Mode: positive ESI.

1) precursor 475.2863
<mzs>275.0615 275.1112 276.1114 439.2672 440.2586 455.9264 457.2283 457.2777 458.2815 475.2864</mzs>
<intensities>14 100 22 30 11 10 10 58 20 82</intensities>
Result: Precursor loses H2O to 457.2777, 2 H2O to 439.2672. RT = 236 s

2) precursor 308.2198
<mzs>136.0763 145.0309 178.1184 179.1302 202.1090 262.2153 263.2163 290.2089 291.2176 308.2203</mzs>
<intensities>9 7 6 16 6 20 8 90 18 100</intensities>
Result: Precursor loses CH2O2 to 262.2153. RT = 239 s

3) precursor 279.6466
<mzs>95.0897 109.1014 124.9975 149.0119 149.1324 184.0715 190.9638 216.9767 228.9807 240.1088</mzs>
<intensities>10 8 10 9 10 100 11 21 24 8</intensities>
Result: Unknown. RT = 350 s

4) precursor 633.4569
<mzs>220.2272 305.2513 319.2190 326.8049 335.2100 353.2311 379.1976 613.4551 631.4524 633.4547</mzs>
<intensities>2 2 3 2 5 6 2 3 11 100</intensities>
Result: Precursor loses HF to 613.4551. RT = 438 s

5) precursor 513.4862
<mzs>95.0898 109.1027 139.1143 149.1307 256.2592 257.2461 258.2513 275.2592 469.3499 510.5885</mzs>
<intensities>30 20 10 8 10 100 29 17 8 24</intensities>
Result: Possibly a dimer of the ion at 257.2461. RT = 462 s

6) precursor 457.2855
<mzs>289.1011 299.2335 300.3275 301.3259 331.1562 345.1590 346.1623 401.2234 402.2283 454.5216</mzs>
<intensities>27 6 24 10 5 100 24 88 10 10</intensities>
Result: Ion formula probably C28H42O3P+. A better scan would help confirm this. RT = 483 s

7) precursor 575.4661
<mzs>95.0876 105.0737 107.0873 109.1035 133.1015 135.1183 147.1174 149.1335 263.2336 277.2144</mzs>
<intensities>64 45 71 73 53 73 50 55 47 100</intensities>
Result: Ion formula probably C36H63O5+. Some main peaks are unassigned, so the spectrum may be mixed. RT = 501 s

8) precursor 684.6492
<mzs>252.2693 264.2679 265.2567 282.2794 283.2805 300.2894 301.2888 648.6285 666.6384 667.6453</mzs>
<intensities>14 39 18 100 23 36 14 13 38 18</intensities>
<annotation>"C17H34N+" "C18H34N+" "" "C18H36NO+" "" "C18H38NO2+" "C22H37+" "C42H82NO3+ (2 H2O lost)" "C42H84NO4+ (H2O lost)" ""</annotation>
Result: A weak lead: Cer 42:0;O4, C42H85NO5, [M+H]+. RT = 540 s

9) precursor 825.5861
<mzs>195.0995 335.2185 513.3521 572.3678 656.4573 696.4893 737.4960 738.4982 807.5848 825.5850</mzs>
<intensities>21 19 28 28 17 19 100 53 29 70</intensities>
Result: Unknown. RT = 565 s

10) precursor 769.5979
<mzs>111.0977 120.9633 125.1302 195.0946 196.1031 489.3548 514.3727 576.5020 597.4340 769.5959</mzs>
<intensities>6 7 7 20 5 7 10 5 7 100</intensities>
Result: Ion formula probably C46H82NaO7+. A better scan would help confirm this. RT = 685 s

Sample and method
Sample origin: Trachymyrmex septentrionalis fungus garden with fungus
Mass spectrometer: maXis
This injection: material: fungus garden; method: C18 reverse phase, ESI positive, maXis Q-TOF; extract: dichloromethane-methanol 2:1; strain: JKS1884
Data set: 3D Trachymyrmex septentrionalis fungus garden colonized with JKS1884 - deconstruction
